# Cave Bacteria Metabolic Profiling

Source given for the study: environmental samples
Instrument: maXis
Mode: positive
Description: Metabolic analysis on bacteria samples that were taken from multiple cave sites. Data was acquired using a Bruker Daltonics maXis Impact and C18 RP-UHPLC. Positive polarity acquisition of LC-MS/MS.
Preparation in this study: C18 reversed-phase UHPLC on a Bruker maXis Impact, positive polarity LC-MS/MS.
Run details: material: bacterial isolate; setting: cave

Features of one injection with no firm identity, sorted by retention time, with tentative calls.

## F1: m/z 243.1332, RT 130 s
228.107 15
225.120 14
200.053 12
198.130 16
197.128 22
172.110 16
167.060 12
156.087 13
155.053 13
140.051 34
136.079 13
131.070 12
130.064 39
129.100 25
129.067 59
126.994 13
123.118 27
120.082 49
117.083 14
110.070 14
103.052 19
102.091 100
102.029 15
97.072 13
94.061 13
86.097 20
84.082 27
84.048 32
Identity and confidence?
Tentative composition C11H19N2O4+.
Fragment ions: m/z 197.128 C10H17N2O2+ (CH2O2 lost); m/z 140.051 C10H6N+ (CH13NO4 lost); m/z 130.064 C9H8N+ (C2H11NO4 lost); m/z 129.100 C6H13N2O+ (C5H6O3 lost); m/z 129.067 C5H9N2O2+ (C6H10O2 lost); m/z 123.118 C9H15+ (C2H4N2O4 lost); m/z 120.082 C8H10N+ (C3H9NO4 lost); m/z 102.091 C5H12NO+ (C6H7NO3 lost); m/z 86.097 C5H12N+ (C6H7NO4 lost); m/z 84.082 C5H10N+ (C6H9NO4 lost)

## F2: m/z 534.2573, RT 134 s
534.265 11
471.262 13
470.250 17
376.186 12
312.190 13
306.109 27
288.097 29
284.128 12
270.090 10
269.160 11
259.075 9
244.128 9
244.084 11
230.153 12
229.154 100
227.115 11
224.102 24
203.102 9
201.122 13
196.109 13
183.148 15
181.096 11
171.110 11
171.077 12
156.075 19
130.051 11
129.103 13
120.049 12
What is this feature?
Unassigned.

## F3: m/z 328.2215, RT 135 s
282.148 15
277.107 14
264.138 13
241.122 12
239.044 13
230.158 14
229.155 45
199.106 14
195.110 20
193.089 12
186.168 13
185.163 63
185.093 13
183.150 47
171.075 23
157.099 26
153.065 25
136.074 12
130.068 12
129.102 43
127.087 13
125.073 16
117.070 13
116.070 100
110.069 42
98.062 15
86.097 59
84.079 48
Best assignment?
Tentative composition C16H30N3O4+.
Chance of each structure for C16H29N3O4 [M+H]+: Val-Leu-Pro, CC(C)CC(NC(=O)C(N)C(C)C)C(=O)N1CCCC1C(=O)O (0.14); Ile-Val-Pro, CCC(C)C(N)C(=O)NC(C(=O)N1CCCC1C(=O)O)C(C)C (0.12); Leu-Val-Pro, CC(C)CC(N)C(=O)NC(C(=O)N1CCCC1C(=O)O)C(C)C (0.10); Val-Ile-Pro, CCC(C)C(NC(=O)C(N)C(C)C)C(=O)N1CCCC1C(=O)O (0.10); none of these (0.54)
Fragment ions: m/z 229.155 C11H21N2O3+ (C5H9NO lost); m/z 199.106 C9H15N2O3+ (C7H15NO lost); m/z 185.163 C10H21N2O+ (C6H9NO3 lost); m/z 185.093 C8H13N2O3+ (C8H17NO lost); m/z 183.150 C10H19N2O+ (C6H11NO3 lost); m/z 171.075 C7H11N2O3+ (C9H19NO lost); m/z 157.099 C7H13N2O2+ (C9H17NO2 lost); m/z 153.065 C7H9N2O2+ (C9H21NO2 lost); m/z 136.074 C8H10NO+ (C8H20N2O3 lost); m/z 129.102 C6H13N2O+ (C10H17NO3 lost); m/z 127.087 C6H11N2O+; m/z 117.070 C9H9+; m/z 116.070 C5H10NO2+; m/z 98.062 C5H8NO+; m/z 86.097 C5H12N+; m/z 84.079 C5H10N+

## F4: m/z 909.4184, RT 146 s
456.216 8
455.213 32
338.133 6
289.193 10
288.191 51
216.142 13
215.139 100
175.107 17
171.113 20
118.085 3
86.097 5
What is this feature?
Tentative composition C40H61N8O16+.
Chance of each structure for C20H30N4O8 [2M+H]+: CC(C)C(NC(=O)C1CCCN1C(=O)C(CCC(=O)O)NC(=O)C1CCC(=O)N1)C(=O)O (in silico) (0.16); none of these (0.84)
Fragment ions: m/z 171.113 C8H15N2O2+; m/z 86.097 C5H12N+

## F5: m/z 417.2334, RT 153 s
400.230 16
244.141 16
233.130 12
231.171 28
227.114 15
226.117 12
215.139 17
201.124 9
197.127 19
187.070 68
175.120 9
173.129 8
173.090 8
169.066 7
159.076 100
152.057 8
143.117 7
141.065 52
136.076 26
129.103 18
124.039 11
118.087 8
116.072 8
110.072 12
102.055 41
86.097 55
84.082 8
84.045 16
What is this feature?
Likely formula C18H32N4O7 ([M+H]+, ion C18H33N4O7+).
Fragment ions: m/z 231.171 C11H23N2O3+ (C7H10N2O4 lost); m/z 215.139 C10H19N2O3+; m/z 201.124 C9H17N2O3+; m/z 197.127 C10H17N2O2+; m/z 187.070 C7H11N2O4+; m/z 175.120 C6H15N4O2+; m/z 173.129 C8H17N2O2+; m/z 173.090 C7H13N2O3+; m/z 169.066 C12H9O+; m/z 159.076 C6H11N2O3+; m/z 152.057 C4H10NO5+; m/z 143.117 C7H15N2O+; m/z 141.065 C6H9N2O2+; m/z 136.076 C8H10NO+; m/z 129.103 C6H13N2O+; m/z 124.039 C6H6NO2+; m/z 118.087 C5H12NO2+; m/z 116.072 C5H10NO2+; m/z 110.072 C5H8N3+; m/z 102.055 C4H8NO2+; m/z 86.097 C5H12N+; m/z 84.082 C5H10N+; m/z 84.045 C4H6NO+

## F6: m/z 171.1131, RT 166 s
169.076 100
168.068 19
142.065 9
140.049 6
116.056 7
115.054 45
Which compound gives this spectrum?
Tentative composition C8H15N2O2+. Much of the strong signal is not assigned to this ion.

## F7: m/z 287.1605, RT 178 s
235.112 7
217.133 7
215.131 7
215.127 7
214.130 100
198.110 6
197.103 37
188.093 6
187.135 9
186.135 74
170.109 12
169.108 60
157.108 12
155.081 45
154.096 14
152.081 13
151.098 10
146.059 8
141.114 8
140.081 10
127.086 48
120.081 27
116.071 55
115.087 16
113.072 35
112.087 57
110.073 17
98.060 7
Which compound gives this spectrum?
By mass alone: 116.071 C5H10NO2+, 115.087 C5H11N2O+, 113.072 C5H9N2O+.

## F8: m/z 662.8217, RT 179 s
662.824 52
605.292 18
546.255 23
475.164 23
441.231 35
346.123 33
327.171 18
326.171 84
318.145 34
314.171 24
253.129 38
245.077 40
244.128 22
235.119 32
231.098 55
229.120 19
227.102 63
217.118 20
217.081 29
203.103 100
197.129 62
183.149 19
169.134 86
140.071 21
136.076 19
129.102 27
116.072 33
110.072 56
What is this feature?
By mass alone: 116.072 C5H10NO2+.

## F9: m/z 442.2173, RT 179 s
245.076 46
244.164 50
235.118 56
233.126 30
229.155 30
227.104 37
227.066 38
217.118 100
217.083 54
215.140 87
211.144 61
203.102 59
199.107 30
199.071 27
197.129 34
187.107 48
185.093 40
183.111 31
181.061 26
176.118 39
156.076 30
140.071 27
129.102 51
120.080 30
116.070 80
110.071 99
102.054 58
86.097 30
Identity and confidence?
Ranked ion formulas (unconfirmed): C20H32N3O8+ (score 0.08, explains 100%). By mass alone: 116.070 C5H10NO2+, 102.054 C4H8NO2+, 86.097 C5H12N+.

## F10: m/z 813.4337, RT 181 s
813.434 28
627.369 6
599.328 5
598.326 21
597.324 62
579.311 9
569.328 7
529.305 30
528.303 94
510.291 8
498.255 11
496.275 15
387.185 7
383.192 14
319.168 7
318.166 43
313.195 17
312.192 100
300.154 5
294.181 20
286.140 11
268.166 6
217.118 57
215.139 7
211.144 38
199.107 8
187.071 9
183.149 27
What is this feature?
Likely formula C36H60N8O13 ([M+H]+, ion C36H61N8O13+).
Fragment ions: m/z 813.434 precursor; m/z 268.166 C13H22N3O3+; m/z 183.149 C10H19N2O+

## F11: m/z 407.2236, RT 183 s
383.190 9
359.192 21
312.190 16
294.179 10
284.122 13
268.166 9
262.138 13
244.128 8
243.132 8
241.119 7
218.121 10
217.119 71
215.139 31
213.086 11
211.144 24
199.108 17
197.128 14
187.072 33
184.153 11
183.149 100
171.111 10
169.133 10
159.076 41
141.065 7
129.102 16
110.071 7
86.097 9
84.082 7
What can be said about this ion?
By mass alone: 86.097 C5H12N+, 84.082 C5H10N+.

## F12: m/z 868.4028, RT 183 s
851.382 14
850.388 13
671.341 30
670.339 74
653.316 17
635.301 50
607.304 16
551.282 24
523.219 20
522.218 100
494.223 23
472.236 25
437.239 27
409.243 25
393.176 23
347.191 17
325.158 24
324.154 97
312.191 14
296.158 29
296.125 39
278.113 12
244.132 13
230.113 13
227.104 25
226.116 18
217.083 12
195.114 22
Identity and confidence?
Tentative composition C37H58N9O15+.
Fragment ions: m/z 851.382 C37H55N8O15+ (NH3 lost); m/z 850.388 C37H56N9O14+ (H2O lost); m/z 195.114 C10H15N2O2+

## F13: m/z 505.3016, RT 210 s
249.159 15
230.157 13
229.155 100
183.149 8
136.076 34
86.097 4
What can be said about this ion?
[M+H]+ of C26H40N4O6; a weak lead is CCC(C)C(NC(=O)C1CCCN1C(=O)C(NC(=O)C(N)Cc1ccc(O)cc1)C(C)CC)C(=O)O or something close to it.
Chance of each structure for C26H40N4O6 [M+H]+: CCC(C)C(NC(=O)C1CCCN1C(=O)C(NC(=O)C(N)Cc1ccc(O)cc1)C(C)CC)C(=O)O (0.38); CCC(C)C(NC(=O)C1CCCN1C(=O)C(CC(C)C)NC(=O)C(N)Cc1ccc(O)cc1)C(=O)O (in silico) (0.03); CCC(C)C(NC(=O)C(N)Cc1ccc(O)cc1)C(=O)N1CCCC1C(=O)NC(CC(C)C)C(=O)O (in silico) (0.03); none of these (0.56)
Fragment ions: m/z 249.159 C14H21N2O2+; m/z 229.155 C11H21N2O3+; m/z 183.149 C10H19N2O+; m/z 136.076 C8H10NO+

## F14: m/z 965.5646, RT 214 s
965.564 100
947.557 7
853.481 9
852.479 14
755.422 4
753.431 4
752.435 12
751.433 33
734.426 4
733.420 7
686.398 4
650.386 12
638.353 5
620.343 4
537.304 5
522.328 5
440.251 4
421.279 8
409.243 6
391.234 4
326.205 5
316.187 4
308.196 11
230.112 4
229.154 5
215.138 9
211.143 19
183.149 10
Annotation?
Likely formula C45H76N10O13 ([M+H]+, ion C45H77N10O13+).
Chance of each structure for C45H76N10O13 [M+H]+: CCC(C)C(N)C(=O)N1CCCC1C(=O)N1CCCC1C(=O)NC(CC(C)C)C(=O)NC(C(=O)NC(CCC(N)=O)C(=O)NC(C(=O)N1CCCC1C(=O)NC(C(=O)O)C(C)C)C(C)O)C(C)O (0.51); none of these (0.49)
Fragment ions: m/z 965.564 precursor; m/z 947.557 C45H75N10O12+ (H2O lost); m/z 183.149 C10H19N2O+

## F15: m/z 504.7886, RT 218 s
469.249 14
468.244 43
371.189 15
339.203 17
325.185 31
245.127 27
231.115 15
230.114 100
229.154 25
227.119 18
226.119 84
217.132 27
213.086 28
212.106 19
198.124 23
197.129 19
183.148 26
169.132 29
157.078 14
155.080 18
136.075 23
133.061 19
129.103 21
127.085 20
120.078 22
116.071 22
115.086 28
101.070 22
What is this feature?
By mass alone: 116.071 C5H10NO2+, 115.086 C5H11N2O+, 101.070 C4H9N2O+.

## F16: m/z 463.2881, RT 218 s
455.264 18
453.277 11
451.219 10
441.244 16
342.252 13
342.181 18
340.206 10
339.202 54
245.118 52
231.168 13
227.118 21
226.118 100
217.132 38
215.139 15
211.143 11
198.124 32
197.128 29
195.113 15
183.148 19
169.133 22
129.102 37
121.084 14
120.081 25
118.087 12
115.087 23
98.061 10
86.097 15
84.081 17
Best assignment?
By mass alone: 121.084 C5H13O3+, 118.087 C5H12NO2+, 115.087 C5H11N2O+, 86.097 C5H12N+, 84.081 C5H10N+.

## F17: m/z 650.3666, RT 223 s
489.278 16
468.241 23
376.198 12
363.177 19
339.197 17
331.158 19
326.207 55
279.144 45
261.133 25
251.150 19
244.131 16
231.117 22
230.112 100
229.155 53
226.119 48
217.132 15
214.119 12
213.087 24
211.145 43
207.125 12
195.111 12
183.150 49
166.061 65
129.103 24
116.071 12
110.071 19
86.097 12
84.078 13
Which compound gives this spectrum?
By mass alone: 116.071 C5H10NO2+, 86.097 C5H12N+.

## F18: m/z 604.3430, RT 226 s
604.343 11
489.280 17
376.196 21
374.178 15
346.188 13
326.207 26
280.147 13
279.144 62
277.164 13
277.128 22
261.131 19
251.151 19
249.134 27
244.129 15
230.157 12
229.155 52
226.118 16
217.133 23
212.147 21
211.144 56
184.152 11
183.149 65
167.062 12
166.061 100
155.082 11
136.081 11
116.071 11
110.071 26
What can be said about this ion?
Likely formula C29H45N7O7 ([M+H]+, ion C29H46N7O7+). Likely class: Polypeptides.
Fragment ions: m/z 604.343 precursor; m/z 229.155 C11H21N2O3+; m/z 226.118 C10H16N3O3+; m/z 217.133 C13H17N2O+; m/z 211.144 C11H19N2O2+; m/z 183.149 C10H19N2O+; m/z 166.061 C7H8N3O2+; m/z 155.082 C7H11N2O2+; m/z 116.071 C5H10NO2+; m/z 110.071 C5H8N3+

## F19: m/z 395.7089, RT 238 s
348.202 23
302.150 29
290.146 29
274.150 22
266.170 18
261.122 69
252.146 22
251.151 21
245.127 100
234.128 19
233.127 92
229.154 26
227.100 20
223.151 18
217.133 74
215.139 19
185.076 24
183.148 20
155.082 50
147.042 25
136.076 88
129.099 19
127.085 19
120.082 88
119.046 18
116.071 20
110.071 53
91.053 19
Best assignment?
By mass alone: 116.071 C5H10NO2+.
